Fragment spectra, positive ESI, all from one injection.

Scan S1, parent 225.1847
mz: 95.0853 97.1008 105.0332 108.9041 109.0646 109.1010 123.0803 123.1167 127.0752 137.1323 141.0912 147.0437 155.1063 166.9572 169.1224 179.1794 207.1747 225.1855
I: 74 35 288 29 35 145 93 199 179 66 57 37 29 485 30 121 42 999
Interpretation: Ion C14H25O2+, likely [M+H]+ of C14H24O2; structure open. Retention time: 12.8 min.
Peaks: 225.1855 = C14H25O2+ (precursor); 207.1747 = C14H23O+ (loss of H2O); 179.1794 = C13H23+ (loss of CH2O2); 169.1224 = C10H17O2+ (loss of C4H8); 155.1063 = C9H15O2+ (loss of C5H10); 141.0912 = C8H13O2+ (loss of C6H12); 137.1323 = C10H17+ (loss of C4H8O2); 127.0752 = C7H11O2+ (loss of C7H14); 123.1167 = C9H15+; 123.0803 = C8H11O+; 109.1010 = C8H13+; 109.0646 = C7H9O+; 97.1008 = C7H13+; 95.0853 = C7H11+

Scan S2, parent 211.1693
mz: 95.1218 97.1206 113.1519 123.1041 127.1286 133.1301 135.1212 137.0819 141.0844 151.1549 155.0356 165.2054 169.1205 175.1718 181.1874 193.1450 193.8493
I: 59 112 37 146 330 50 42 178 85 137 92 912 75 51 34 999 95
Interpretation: Composition C13H23O2+; not identified further. A better scan would help confirm this. Some main peaks are unassigned, so the spectrum may be mixed. Retention time: 12.7 min.

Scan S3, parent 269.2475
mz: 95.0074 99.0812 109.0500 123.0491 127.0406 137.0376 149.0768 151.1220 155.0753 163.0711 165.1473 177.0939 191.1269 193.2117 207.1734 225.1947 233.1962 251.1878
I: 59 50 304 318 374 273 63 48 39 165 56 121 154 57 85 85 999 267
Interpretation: Composition C17H33O2+; not identified further. A better scan would help confirm this. Some main peaks are unassigned, so the spectrum may be mixed. Retention time: 13.4 min.

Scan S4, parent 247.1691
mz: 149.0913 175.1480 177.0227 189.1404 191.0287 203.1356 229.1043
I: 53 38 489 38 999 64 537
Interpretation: Composition C16H23O2+; not identified further. A better scan would help confirm this. Some main peaks are unassigned, so the spectrum may be mixed. Retention time: 12.7 min.

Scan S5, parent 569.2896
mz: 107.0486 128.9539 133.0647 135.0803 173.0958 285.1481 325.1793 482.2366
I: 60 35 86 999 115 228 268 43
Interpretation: [M+H]+ of C36H40O6; a weak lead is CC(C)(c1ccc(O)cc1)c1ccc(OCC(O)COc2ccc(C(C)(C)c3ccc(OCC4CO4)cc3)cc2)cc1 or something close to it. Likely class: Benzene and substituted derivatives. Retention time: 13.4 min.
Peaks: 325.1793 = C21H25O3+; 285.1481 = C18H21O3+; 173.0958 = C12H13O+; 135.0803 = C9H11O+; 133.0647 = C9H9O+; 107.0486 = C7H7O+
Candidates for C36H40O6 [M+H]+, with the chance of each: 0.30 CC1(C)c2ccc(cc2)OCC(O)COc2ccc(cc2)C(C)(C)c2ccc(cc2)OCC(O)COc2ccc1cc2; 0.25 CC(C)(c1ccc(O)cc1)c1ccc(OCC(O)COc2ccc(C(C)(C)c3ccc(OCC4CO4)cc3)cc2)cc1; 0.45 not listed

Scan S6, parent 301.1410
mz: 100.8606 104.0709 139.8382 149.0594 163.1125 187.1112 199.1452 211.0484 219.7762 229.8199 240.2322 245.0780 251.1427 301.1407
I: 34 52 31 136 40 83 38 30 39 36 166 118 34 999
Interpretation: Best ion formula, uncertain: C16H22NaO4+. Retention time: 14.1 min.

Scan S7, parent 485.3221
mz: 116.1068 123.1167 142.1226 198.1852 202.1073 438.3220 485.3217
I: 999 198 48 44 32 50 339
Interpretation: Best ion formula, uncertain: C25H45N2O7+. Retention time: 13.9 min.
Peaks: 485.3217 = C25H45N2O7+ (precursor); 198.1852 = C12H24NO+; 142.1226 = C8H16NO+; 123.1167 = C9H15+; 116.1068 = C6H14NO+

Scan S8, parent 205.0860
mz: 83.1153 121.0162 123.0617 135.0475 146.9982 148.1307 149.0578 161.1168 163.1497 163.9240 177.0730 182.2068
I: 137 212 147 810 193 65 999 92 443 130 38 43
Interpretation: Best ion formula, uncertain: C12H13O3+. A better scan would help confirm this. Some main peaks are unassigned, so the spectrum may be mixed. Retention time: 13.5 min.

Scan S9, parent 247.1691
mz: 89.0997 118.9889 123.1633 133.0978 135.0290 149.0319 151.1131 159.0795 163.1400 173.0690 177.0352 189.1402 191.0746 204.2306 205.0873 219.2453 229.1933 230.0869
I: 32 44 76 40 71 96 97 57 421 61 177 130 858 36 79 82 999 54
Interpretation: Composition C16H23O2+; not identified further. A better scan would help confirm this. Some main peaks are unassigned, so the spectrum may be mixed. Retention time: 13.9 min.

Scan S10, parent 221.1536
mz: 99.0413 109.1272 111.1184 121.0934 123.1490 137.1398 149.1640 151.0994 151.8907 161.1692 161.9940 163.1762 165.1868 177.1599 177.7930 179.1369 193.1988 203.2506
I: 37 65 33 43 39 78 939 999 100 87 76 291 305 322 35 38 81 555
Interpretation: Composition C14H21O2+; not identified further. A better scan would help confirm this. Some main peaks are unassigned, so the spectrum may be mixed. Retention time: 13.0 min.

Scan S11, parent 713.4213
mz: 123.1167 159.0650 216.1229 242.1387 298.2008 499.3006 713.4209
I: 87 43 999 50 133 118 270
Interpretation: Best ion formula, uncertain: C36H61N2O12+. Retention time: 14.8 min.
Peaks: 713.4209 = C36H61N2O12+ (precursor); 499.3006 = C25H43N2O8+; 298.2008 = C16H28NO4+; 242.1387 = C12H20NO4+; 216.1229 = C10H18NO4+; 159.0650 = C7H11O4+; 123.1167 = C9H15+

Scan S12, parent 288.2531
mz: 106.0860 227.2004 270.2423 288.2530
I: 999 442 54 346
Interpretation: [M+H]+ of C16H33NO3; a weak lead is Lauryl diethanolamide, CCCCCCCCCCCC(=O)N(CCO)CCO or something close to it. Likely class: Fatty Acyls. Retention time: 12.8 min.
Peaks: 288.2530 = C16H34NO3+ (precursor); 270.2423 = C16H32NO2+ (loss of H2O); 227.2004 = C14H27O2+ (loss of C2H7NO); 106.0860 = C4H12NO2+
Candidates for C16H33NO3 [M+H]+, with the chance of each: 0.67 Lauryl diethanolamide, CCCCCCCCCCCC(=O)N(CCO)CCO; 0.33 not listed

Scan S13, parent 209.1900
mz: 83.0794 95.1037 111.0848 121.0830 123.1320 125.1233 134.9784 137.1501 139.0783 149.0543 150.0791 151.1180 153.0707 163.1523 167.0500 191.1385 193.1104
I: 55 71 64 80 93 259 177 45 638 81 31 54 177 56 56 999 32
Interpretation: Composition C14H25O+; not identified further. A better scan would help confirm this. Some main peaks are unassigned, so the spectrum may be mixed. Retention time: 13.8 min.

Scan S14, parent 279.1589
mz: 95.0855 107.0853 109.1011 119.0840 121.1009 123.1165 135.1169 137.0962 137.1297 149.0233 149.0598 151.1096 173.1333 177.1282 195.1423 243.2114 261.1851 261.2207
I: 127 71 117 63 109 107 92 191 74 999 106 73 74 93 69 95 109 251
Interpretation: Ion C16H23O4+, likely [M+H]+ of C16H22O4; structure open. Likely class: Benzene and substituted derivatives. Retention time: 12.9 min.
Peaks: 149.0598 = C9H9O2+; 149.0233 = C8H5O3+; 137.0962 = C9H13O+; 135.1169 = C10H15+; 123.1165 = C9H15+; 121.1009 = C9H13+; 109.1011 = C8H13+; 107.0853 = C8H11+; 95.0855 = C7H11+
Candidates for C16H22O4 [M+H]+, with the chance of each: 0.30 Dibutyl phthalate, CCCCOC(=O)c1ccccc1C(=O)OCCCC; 0.10 Diisobutyl phthalate, CC(C)COC(=O)c1ccccc1C(=O)OCC(C)C; 0.04 MEHP, CCCCC(CC)COC(=O)c1ccccc1C(=O)O; 0.56 not listed

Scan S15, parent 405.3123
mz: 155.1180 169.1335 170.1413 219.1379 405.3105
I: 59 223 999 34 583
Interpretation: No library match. Tentative formulas, best first: C24H41N2O3+ 0.36. Low-mass fragments fit 169.1335 C9H17N2O+, 155.1180 C8H15N2O+. Retention time: 13.6 min.

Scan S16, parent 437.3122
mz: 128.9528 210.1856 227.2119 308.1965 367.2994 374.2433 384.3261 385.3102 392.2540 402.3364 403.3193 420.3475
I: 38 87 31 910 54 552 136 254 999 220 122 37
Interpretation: Best ion formula, uncertain: C23H41N4O4+. Retention time: 13.3 min.
Peaks: 392.2540 = C21H34N3O4+ (loss of C2H7N); 374.2433 = C21H32N3O3+ (loss of C2H9NO); 308.1965 = C16H26N3O3+; 210.1856 = C13H24NO+

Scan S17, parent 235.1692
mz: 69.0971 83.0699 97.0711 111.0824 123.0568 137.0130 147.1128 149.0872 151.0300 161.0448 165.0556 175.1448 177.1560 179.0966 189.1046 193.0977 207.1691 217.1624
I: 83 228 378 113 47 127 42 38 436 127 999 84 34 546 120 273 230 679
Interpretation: Best ion formula, uncertain: C15H23O2+. Some main peaks are unassigned, so the spectrum may be mixed. Retention time: 12.6 min.

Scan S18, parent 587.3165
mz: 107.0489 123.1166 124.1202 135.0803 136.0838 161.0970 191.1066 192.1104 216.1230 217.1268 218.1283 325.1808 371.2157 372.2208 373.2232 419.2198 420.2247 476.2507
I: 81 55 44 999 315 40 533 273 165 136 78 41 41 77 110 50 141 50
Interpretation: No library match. No confident formula. Low-mass fragments fit 135.0803 C9H11O+, 123.1166 C9H15+, 107.0489 C7H7O+. Retention time: 14.5 min.

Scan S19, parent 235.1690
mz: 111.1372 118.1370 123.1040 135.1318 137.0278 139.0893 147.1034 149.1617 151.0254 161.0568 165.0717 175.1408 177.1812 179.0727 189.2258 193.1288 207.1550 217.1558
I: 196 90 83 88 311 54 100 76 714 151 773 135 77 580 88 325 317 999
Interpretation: Best ion formula, uncertain: C15H23O2+. Some main peaks are unassigned, so the spectrum may be mixed. Retention time: 13.7 min.

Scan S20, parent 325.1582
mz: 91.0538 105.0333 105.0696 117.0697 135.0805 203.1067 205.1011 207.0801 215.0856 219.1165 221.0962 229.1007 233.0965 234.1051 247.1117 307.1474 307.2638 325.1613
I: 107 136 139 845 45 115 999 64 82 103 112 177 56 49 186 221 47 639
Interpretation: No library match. Tentative formulas, best first: C24H21O+ 0.88; C16H25N2O3S+ 0.08. Assuming C24H21O+: assigned ions: 307.1474 C24H19+, 247.1117 C18H15O+, 233.0965 C17H13O+, 229.1007 C18H13+, 221.0962 C16H13O+, 219.1165 C17H15+, 215.0856 C17H11+, 207.0801 C15H11O+, 205.1011 C16H13+, 135.0805 C9H11O+, 117.0697 C9H9+, 105.0696 C8H9+, 105.0333 C7H5O+, 91.0538 C7H7+. Precursor loses H2O to 307.1474, C6H6 to 247.1117. Retention time: 13.4 min.

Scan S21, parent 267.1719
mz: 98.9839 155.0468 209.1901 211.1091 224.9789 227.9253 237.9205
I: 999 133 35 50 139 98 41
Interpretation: [M+H]+ of C12H27O4P, probably Tributyl phosphate, CCCCOP(=O)(OCCCC)OCCCC. Likely class: Organic phosphoric acids and derivatives. Retention time: 13.9 min.
Peaks: 211.1091 = C8H20O4P+ (*OP(=O)(OCCCC)OCCCC); 155.0468 = C4H12O4P+; 98.9839 = H4O4P+
Candidates for C12H27O4P [M+H]+, with the chance of each: 0.88 Tributyl phosphate, CCCCOP(=O)(OCCCC)OCCCC; 0.12 not listed

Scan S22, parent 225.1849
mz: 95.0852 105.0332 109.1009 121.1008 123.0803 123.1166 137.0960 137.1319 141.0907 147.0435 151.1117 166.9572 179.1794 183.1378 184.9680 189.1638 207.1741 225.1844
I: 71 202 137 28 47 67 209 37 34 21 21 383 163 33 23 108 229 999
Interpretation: Ion C14H25O2+, likely [M+H]+ of C14H24O2; structure open. Retention time: 14.1 min.
Peaks: 225.1844 = C14H25O2+ (precursor); 207.1741 = C14H23O+ (loss of H2O); 189.1638 = C14H21+ (loss of 2 H2O); 183.1378 = C11H19O2+ (loss of C3H6); 179.1794 = C13H23+ (loss of CH2O2); 151.1117 = C10H15O+ (loss of C4H10O); 141.0907 = C8H13O2+ (loss of C6H12); 137.1319 = C10H17+ (loss of C4H8O2); 137.0960 = C9H13O+ (loss of C5H12O); 123.1166 = C9H15+; 123.0803 = C8H11O+; 121.1008 = C9H13+; 109.1009 = C8H13+; 95.0852 = C7H11+

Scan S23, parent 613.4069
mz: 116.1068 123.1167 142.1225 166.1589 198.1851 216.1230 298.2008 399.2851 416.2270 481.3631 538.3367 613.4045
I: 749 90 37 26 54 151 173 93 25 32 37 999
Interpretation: Ion C32H57N2O9+, likely [M+H]+ of C32H56N2O9; structure open. Retention time: 14.7 min.
Peaks: 613.4045 = C32H57N2O9+ (precursor); 538.3367 = C29H48NO8+ (loss of C3H9NO); 481.3631 = C27H49N2O5+; 399.2851 = C21H39N2O5+; 298.2008 = C16H28NO4+; 216.1230 = C10H18NO4+; 198.1851 = C12H24NO+; 142.1225 = C8H16NO+; 123.1167 = C9H15+; 116.1068 = C6H14NO+

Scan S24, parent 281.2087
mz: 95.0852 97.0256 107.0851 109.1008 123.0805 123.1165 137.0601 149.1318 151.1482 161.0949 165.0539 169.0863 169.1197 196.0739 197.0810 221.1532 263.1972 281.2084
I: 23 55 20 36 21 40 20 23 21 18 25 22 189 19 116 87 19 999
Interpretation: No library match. No confident formula. Low-mass fragments fit 149.1318 C11H17+. Retention time: 13.0 min.

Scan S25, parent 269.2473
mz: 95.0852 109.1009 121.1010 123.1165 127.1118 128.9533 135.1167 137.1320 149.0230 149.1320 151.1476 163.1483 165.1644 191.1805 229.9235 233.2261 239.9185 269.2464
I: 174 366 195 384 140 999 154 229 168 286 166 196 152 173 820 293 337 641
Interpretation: Ion C17H33O2+, likely [M+H]+ of C17H32O2; structure open. Retention time: 14.5 min.

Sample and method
Organism: Homo sapiens
Mass spectrometer: LTQ Orbitrap Velos
Sample metadata: material: primary lung fibroblasts; treatment: icMERS-CoV infection; method: lipidomics LC-MS/MS, positive mode, HSS T3, LTQ Orbitrap Velos; time: 48 h
Data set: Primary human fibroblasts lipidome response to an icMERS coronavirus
Keywords: omics, lipidomics, MERS-CoV, CoronaMassKB
